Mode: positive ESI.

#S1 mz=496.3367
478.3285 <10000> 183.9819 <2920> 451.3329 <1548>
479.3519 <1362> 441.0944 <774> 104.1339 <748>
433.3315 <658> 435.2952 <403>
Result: The ion is C24H51NO7P+. Likely class: Glycerophospholipids. A better scan would help confirm this. (p = 0.97). Retention 1301 s.
Fragment ions: m/z 478.3285 C24H49NO6P+ (H2O lost)

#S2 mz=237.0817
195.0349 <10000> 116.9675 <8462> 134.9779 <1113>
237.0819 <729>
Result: Reads as calcium adduct ion (CaC8H21O3S+). (p = 0.93). Retention 1354 s.

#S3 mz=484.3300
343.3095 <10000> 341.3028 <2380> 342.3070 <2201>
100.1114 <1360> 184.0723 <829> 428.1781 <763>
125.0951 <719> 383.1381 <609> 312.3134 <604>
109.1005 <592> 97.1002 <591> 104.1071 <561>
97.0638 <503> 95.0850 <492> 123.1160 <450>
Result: By mass alone: 109.1005 C8H13+, 104.1071 C5H14NO+, 100.1114 C6H14N+, 97.1002 C7H13+. Formula: undetermined. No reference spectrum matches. Retention 1298 s.

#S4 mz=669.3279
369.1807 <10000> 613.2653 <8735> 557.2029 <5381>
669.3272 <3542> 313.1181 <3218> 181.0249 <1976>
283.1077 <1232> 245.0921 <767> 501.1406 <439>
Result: Mass differences fit C4H8 to 613.2653. Candidate ion formulas, none certain: C41H46N2NaO5+ 0.11. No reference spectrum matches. Retention 1355 s.

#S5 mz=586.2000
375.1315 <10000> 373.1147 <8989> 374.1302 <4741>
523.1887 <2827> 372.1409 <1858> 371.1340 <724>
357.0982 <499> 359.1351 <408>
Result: Candidate ion formulas, none certain: C28H32N3O11+ 0.09. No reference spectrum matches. Retention 1336 s.

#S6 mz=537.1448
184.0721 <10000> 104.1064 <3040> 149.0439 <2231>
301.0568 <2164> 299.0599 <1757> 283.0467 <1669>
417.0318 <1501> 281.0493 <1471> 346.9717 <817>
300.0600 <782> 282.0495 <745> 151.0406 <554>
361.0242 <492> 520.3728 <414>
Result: By mass alone: 149.0439 C5H9O5+, 104.1064 C5H14NO+. Formula: undetermined. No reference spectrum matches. Retention 1359 s.

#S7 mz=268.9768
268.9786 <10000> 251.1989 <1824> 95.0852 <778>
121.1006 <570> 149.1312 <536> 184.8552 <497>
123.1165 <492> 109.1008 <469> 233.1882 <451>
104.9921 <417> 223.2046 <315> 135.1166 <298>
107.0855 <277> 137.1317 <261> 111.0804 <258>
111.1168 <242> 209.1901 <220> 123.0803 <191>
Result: Formula: undetermined. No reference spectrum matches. Retention 1337 s.

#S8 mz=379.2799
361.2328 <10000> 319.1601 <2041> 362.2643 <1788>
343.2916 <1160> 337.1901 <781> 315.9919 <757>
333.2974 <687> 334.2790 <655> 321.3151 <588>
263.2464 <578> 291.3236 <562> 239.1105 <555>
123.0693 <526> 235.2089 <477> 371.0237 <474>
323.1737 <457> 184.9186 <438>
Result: The ion is C21H40NaO4+. This ion alone may not settle the call. Some main peaks are unassigned, so the spectrum may be mixed. Retention 1322 s.

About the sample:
Sample origin: Mus musculus
MS platform: LTQ Orbitrap Velos
Study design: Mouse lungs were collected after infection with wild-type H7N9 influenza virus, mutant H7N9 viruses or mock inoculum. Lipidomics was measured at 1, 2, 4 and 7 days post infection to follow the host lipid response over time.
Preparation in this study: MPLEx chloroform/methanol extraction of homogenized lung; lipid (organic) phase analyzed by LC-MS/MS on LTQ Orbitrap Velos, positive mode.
Time: 2 days
Method: lipidomics LC-MS/MS positive mode, LTQ Orbitrap Velos
Material: lung
Dataset: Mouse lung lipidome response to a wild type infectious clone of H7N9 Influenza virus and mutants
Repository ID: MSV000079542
